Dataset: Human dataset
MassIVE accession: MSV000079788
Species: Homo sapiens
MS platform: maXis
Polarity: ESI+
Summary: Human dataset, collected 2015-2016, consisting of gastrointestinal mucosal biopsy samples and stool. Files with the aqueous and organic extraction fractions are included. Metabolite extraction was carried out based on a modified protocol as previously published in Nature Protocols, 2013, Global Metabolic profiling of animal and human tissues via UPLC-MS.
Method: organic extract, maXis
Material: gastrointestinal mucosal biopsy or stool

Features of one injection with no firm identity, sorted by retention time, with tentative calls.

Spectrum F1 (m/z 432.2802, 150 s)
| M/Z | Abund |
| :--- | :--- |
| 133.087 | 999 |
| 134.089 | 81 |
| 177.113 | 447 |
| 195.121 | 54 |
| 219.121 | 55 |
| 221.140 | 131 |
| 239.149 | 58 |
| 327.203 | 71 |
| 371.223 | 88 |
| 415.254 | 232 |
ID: Composition C18H42NO10+; not identified further. Class: Organooxygen compounds. This scan alone may not settle the call.
Peaks:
  133.087: C6H13O3+
  195.121: C8H19O5+
  219.121: C10H19O5+
  239.149: C10H23O6+
  415.254: C18H39O10+

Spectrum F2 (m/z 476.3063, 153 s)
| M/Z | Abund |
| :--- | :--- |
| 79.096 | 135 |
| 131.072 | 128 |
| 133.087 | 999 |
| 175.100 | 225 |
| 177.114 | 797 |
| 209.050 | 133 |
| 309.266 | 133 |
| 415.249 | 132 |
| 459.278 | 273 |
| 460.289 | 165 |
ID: Ion formula probably C20H46NO11+.
Peaks:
  415.249: C18H39O10+
  459.278: C20H43O11+

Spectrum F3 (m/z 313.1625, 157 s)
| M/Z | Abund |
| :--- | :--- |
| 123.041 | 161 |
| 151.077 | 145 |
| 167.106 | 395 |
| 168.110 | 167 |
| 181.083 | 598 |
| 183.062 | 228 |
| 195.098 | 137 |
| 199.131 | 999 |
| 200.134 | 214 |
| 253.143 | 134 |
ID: Mass differences fit C2H4O2 to 253.143, C6H10O4 to 167.106. No formula scored well. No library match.

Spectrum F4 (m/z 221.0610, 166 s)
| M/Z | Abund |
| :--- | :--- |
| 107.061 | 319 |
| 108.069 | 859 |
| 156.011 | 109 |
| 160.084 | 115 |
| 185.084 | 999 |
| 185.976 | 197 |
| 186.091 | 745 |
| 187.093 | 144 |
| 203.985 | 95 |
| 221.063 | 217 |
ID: Mass differences fit HCl to 185.084. No formula scored well. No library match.

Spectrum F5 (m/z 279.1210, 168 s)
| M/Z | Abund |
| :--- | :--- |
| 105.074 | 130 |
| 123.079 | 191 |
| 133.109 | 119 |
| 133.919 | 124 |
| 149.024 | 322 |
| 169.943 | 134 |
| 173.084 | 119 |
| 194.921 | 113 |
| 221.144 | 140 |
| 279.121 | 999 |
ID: No formula scored well. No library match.

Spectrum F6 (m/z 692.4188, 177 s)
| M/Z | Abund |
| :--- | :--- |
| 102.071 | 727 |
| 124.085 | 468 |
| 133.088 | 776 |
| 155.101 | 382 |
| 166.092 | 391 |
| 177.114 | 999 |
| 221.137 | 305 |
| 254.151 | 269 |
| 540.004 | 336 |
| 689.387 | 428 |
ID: Ion formula probably C42H54N5O4+. This scan alone may not settle the call.

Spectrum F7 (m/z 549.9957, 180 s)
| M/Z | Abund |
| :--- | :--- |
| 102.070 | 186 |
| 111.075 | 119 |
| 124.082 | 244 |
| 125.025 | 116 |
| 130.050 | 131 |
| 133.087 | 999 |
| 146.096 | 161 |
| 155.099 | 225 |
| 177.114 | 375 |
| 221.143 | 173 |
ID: Low-mass fragments fit 146.096 C10H12N+, 130.050 C5H8NO3+. No formula scored well. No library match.

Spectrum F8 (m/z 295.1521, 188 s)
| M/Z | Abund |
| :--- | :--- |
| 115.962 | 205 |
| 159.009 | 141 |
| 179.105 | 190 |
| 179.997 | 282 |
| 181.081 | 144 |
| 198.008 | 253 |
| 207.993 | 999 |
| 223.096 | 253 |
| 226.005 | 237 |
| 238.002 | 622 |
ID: Ion formula probably C16H23O5+. This scan alone may not settle the call. Much of the strong signal is not assigned to this ion.
